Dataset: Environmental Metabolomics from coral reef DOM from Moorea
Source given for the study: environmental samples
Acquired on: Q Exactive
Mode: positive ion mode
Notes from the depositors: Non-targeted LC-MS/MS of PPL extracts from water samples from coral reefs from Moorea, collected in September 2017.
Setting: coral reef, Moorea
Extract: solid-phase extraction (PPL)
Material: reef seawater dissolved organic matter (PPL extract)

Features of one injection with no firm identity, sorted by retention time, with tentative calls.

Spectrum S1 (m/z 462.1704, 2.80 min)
76.0219,24;
86.0967,39;
98.0603,26;
107.0494,51 C7H7O+;
126.0249,21;
127.0326,166 C5H7N2S+;
133.0651,152 C9H9O+;
133.0762,95 C8H9N2+;
139.0323,50 C6H7N2S+;
141.0482,33;
145.0652,30;
161.0715,32;
167.0277,357 C7H7N2OS+;
179.0276,125 C8H7N2OS+;
185.0986,196;
186.1064,99 C8H16N3S+;
193.0435,21;
208.1452,33;
215.0640,32;
219.0771,44 C11H11N2O3+;
233.0756,46;
236.1288,30;
253.0646,29;
271.0898,48 C15H15N2OS+;
278.1501,187 C14H20N3O3+;
281.0745,21;
296.1064,34;
299.0850,123 C16H15N2O2S+;
311.1296,32;
327.0804,75 C17H15N2O3S+;
359.1074,98 C18H19N2O4S+;
418.1804,999 C21H28N3O4S+;
462.1697,119 precursor
Annotation?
Ion formula probably C22H28N3O6S+.

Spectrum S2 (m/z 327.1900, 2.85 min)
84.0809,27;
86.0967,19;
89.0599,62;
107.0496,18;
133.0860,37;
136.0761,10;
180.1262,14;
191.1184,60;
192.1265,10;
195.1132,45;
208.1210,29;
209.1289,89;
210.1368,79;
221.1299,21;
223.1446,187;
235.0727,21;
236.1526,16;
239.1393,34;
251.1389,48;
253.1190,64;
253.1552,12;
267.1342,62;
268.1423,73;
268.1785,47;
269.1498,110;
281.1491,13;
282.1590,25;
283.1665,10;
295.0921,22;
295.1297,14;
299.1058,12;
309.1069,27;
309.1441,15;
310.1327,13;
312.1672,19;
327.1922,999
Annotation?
By mass alone: 136.0761 C8H10NO+, 133.0860 C6H13O3+, 107.0496 C7H7O+, 89.0599 C4H9O2+, 86.0967 C5H12N+, 84.0809 C5H10N+. Often a marker: 133.0860 (polyethylene glycol unit), 89.0599 (polyethylene glycol unit); isomers are possible. Formula: undetermined. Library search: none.

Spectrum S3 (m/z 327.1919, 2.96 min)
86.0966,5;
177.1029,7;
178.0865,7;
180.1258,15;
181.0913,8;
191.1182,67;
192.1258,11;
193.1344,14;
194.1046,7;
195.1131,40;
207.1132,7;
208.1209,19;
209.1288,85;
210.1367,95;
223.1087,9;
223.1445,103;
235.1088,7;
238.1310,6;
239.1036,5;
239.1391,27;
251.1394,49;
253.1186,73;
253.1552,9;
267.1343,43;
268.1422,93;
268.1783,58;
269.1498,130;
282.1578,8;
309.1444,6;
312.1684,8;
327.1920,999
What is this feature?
Formula candidates: C16H27N2O5+ 0.67. If right, neutral C16H26N2O5, [M+H]+. Under C16H27N2O5+: assigned ions: 269.1498 C13H21N2O4+, 267.1343 C13H19N2O4+, 253.1552 C13H21N2O3+, 253.1186 C12H17N2O4+, 251.1394 C13H19N2O3+, 239.1391 C12H19N2O3+, 223.1445 C12H19N2O2+, 223.1087 C11H15N2O3+, 209.1288 C11H17N2O2+, 207.1132 C11H15N2O2+, 195.1131 C10H15N2O2+, 193.1344 C11H17N2O+, 191.1182 C11H15N2O+, 178.0865 C10H12NO2+, 177.1029 C10H13N2O+. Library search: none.

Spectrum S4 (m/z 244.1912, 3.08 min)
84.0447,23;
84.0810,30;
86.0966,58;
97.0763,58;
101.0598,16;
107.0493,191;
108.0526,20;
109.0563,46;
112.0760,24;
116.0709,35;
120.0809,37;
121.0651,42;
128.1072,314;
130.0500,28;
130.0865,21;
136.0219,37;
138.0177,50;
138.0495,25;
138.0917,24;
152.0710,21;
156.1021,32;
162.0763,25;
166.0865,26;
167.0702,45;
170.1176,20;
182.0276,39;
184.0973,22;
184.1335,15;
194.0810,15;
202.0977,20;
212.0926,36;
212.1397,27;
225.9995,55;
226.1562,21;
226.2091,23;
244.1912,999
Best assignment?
By mass alone: 170.1176 C9H16NO2+, 156.1021 C8H14NO2+, 130.0865 C6H12NO2+, 130.0500 C5H8NO3+, 128.1072 C7H14NO+, 116.0709 C5H10NO2+, 112.0760 C6H10NO+, 101.0598 C5H9O2+, 86.0966 C5H12N+, 84.0810 C5H10N+, 84.0447 C4H6NO+. Often a marker: 86.0966 (leucine or isoleucine immonium); isomers are possible. Formula candidates: C13H26NO3+ 0.21. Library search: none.

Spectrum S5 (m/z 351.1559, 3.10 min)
84.0447,28 C4H6NO+;
84.0811,48 C5H10N+;
86.0965,41 C5H12N+;
107.0493,66 C7H7O+;
115.0756,24 C6H11O2+;
116.0706,23 C5H10NO2+;
119.0162,58;
129.1025,23 C6H13N2O+;
130.0864,41 C6H12NO2+;
136.0760,19 C8H10NO+;
205.0528,21;
210.0767,24 C10H12NO4+;
241.1002,30;
242.1034,29 C11H16NO5+;
243.1140,45 C14H15N2O2+;
245.1115,35;
255.1136,26 C15H15N2O2+;
256.1210,24;
257.1300,25;
259.1060,21;
273.1232,48 C15H17N2O3+;
275.1404,22;
287.1384,47 C16H19N2O3+;
289.1546,61 C16H21N2O3+;
291.1340,106 C15H19N2O4+;
291.1703,39;
301.1181,66 C16H17N2O4+;
305.1496,148 C16H21N2O4+;
307.1661,23 C16H23N2O4+;
315.1326,47;
319.1294,141 C16H19N2O5+;
319.1658,26;
333.1074,49;
333.1446,309 C17H21N2O5+;
334.1766,78;
351.1559,999 precursor
What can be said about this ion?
Ion formula probably C17H23N2O6+.

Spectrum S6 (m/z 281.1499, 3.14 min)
75.0637,7;
82.0654,15 C5H8N+;
84.0811,10 C5H10N+;
86.0966,11 C5H12N+;
96.0809,9 C6H10N+;
100.0759,8 C5H10NO+;
101.0792,20;
107.0493,6 C7H7O+;
110.0965,6 C7H12N+;
111.0443,8 C6H7O2+;
120.0446,12 C7H6NO+;
120.0809,17 C8H10N+;
138.0917,22 C8H12NO+;
139.0867,7 C7H11N2O+;
147.0918,75 C9H11N2+;
148.0954,71;
149.0987,101;
154.0865,10 C8H12NO2+;
168.1023,8 C9H14NO2+;
189.0603,14;
189.1032,12 C11H13N2O+;
193.1339,15 C11H17N2O+;
203.1185,6 C12H15N2O+;
207.1148,6;
217.0979,6;
221.0859,6;
221.1291,144 C12H17N2O2+;
231.1140,7 C13H15N2O2+;
235.1178,6;
235.1444,11 C13H19N2O2+;
249.0873,8;
249.1236,24 C13H17N2O3+;
263.1128,32;
263.1396,62 C14H19N2O3+;
264.1230,8 C14H18NO4+;
281.1499,999 precursor
Which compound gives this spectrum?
Likely formula C14H20N2O4 ([M+H]+, ion C14H21N2O4+).

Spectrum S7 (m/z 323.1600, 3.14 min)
75.0267,57;
84.0811,65 C5H10N+;
85.0287,69 C4H5O2+;
86.0967,81 C5H12N+;
97.0285,41 C5H5O2+;
99.0078,87 C4H3O3+;
99.0443,73 C5H7O2+;
103.0215,49;
107.0493,57 C7H7O+;
111.0441,37 C6H7O2+;
115.0391,105 C5H7O3+;
117.0185,536 C4H5O4+;
117.0548,594 C5H9O3+;
127.0392,113 C6H7O3+;
129.0549,66 C6H9O3+;
131.0163,50;
143.0342,532 C6H7O4+;
155.0342,193 C7H7O4+;
173.0449,357 C7H9O5+;
205.0980,39 C11H13N2O2+;
227.1442,46;
245.1295,54 C14H17N2O2+;
245.1548,56;
255.1385,45;
261.1605,40 C15H21N2O2+;
273.1243,109 C15H17N2O3+;
273.1501,103;
277.1190,44 C14H17N2O4+;
277.1501,41;
287.1396,75 C16H19N2O3+;
291.0996,54;
291.1348,158 C15H19N2O4+;
305.0718,43;
305.1141,80;
305.1492,554 C16H21N2O4+;
323.1622,999 precursor
Best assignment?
Ion formula probably C16H23N2O5+. A better scan would help confirm this.

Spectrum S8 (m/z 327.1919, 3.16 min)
84.0810,11 C5H10N+;
86.0968,9 C5H12N+;
107.0493,5;
144.1019,7;
164.0936,14;
170.1180,10 C9H16NO2+;
177.1031,7;
193.1343,5;
195.1135,13 C10H15N2O2+;
207.1132,13 C11H15N2O2+;
208.1207,26 C11H16N2O2+•;
209.1290,21 C11H17N2O2+;
210.1362,5;
223.1445,196 C12H19N2O2+;
237.1236,16 C12H17N2O3+;
239.1370,23;
249.1237,20 C13H17N2O3+;
251.1386,6;
253.1551,39 C13H21N2O3+;
254.1622,6;
265.1550,39 C14H21N2O3+;
267.1342,126 C13H19N2O4+;
268.1428,16;
268.1784,57 C14H24N2O3+•;
281.1495,37 C14H21N2O4+;
282.1575,94 C14H22N2O4+•;
283.1657,34 C14H23N2O4+;
297.1462,7;
310.1261,5;
312.1679,82 C15H24N2O5+•;
327.1920,999 precursor
What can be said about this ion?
Ion formula probably C16H27N2O5+.
